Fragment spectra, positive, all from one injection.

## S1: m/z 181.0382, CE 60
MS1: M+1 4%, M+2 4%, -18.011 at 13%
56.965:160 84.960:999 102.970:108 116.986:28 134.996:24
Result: Likely inorganic or metal-containing ion. (p = 0.80). It comes off at 7.0 min.

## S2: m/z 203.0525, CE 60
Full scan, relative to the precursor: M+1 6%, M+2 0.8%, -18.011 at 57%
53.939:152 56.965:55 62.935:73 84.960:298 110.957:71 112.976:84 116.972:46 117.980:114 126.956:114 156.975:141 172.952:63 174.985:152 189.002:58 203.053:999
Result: Likely inorganic or metal-containing ion. (p = 0.80). It comes off at 7.0 min.

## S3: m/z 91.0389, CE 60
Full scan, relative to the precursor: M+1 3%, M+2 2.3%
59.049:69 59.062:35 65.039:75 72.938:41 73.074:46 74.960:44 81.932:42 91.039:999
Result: Ion C3H7O3+, likely [M+H]+ of C3H6O3; structure open. It comes off at 7.0 min.

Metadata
Mass spectrometer: Thermo Q Exactive Orbitrap
Study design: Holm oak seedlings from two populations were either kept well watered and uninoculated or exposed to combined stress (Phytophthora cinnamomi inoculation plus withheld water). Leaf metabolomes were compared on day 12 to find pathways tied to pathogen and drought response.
Run type: standard
Method: positive mode
Material: cytokinins mix
Sample: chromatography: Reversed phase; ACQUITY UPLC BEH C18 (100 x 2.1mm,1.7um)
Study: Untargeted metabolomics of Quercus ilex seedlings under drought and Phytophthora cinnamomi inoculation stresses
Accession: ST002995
